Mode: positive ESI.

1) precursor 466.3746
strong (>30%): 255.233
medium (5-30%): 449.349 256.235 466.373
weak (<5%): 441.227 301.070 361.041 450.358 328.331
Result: [M+NH4]+ of C24H48O7; a weak lead is CCCCCCCCCCCCCC(=O)OCCOCCOCCOCCOCCO or something close to it. Likely class: Fatty Acyls. Estimated probability 0.64. Eluted at 420 s.
Ranked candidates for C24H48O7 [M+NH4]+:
- CCCCCCCCCCCCCC(=O)OCCOCCOCCOCCOCCO: 64%
- none of these: 36%
Peaks:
- m/z 466.373 C24H52NO7+ precursor
- m/z 449.349 C24H49O7+ (NH3 lost)
- m/z 255.233 C16H31O2+

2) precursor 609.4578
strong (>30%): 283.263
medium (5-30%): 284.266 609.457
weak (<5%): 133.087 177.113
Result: [M+H]+ of C32H64O10; probably CCCCCCCCCCCCCCCC(=O)OCCOCCOCCOCCOCCOCCOCCOCCO or a near isomer. Likely class: Fatty Acyls. Estimated probability 0.73. Eluted at 454 s.
Ranked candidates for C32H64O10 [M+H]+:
- CCCCCCCCCCCCCCCC(=O)OCCOCCOCCOCCOCCOCCOCCOCCO: 73%
- none of these: 27%
Peaks:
- m/z 609.457 C32H65O10+ precursor
- m/z 283.263 C18H35O2+

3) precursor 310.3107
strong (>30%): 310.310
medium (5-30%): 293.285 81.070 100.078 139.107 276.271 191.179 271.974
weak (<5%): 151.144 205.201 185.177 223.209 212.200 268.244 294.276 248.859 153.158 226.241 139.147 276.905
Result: Tentative composition C20H40NO+. Eluted at 470 s.

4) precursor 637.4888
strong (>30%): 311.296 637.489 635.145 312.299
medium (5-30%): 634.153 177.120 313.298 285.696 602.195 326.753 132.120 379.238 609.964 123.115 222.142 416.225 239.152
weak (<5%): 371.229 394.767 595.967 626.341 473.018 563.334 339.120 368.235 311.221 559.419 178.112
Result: Tentative composition C34H69O10+. Estimated probability 0.65. Eluted at 488 s.
Ranked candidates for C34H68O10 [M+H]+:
- CCCCCCCCCCCCCCCCCC(=O)OCCOCCOCCOCCOCCOCCOCCOCCO: 43%
- CC(C)CCCCCCCCCCCCCCC(=O)OCCOCCOCCOCCOCCOCCOCCOCCO: 8%
- none of these: 49%
Peaks:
- m/z 637.489 C34H69O10+ precursor
- m/z 371.229 C16H35O9+
- m/z 311.296 C20H39O2+
- m/z 311.221 C18H31O4+
- m/z 239.152 C10H23O6+
- m/z 123.115 C9H15+

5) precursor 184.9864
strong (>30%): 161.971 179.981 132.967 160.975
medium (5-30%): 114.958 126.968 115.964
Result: Likely inorganic or metal-containing ion. Estimated probability 0.80. Eluted at 522 s.

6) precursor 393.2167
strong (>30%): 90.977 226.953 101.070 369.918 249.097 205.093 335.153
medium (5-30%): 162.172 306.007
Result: By mass alone: 162.172 C6H20N5+, 101.070 C4H9N2O+. Eluted at 542 s.

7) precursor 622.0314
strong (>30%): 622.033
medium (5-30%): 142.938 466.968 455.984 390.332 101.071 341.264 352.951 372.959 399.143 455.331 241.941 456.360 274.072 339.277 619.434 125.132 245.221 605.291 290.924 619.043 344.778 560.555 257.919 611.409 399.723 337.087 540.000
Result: By mass alone: 125.132 C9H17+, 101.071 C4H9N2O+. Eluted at 553 s.

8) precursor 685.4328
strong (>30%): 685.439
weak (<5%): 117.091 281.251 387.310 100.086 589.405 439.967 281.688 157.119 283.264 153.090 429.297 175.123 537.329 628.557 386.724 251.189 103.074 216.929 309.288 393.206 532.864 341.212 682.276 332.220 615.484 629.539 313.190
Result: Tentative composition C42H63NaO4P+. Another ion of the same compound would help confirm this. Eluted at 582 s.

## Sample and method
Organism: Homo sapiens
Acquired on: maXis
Study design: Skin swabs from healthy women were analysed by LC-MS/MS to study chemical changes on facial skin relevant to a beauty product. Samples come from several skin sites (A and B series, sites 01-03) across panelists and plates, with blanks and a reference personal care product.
Sample metadata: extract: ethanol-water 1:1; clinical group: healthy; method: C18 reverse phase, ESI positive, maXis; material: facial skin swab
Data set: Shiseido skin samples
Keywords: skin, beauty products
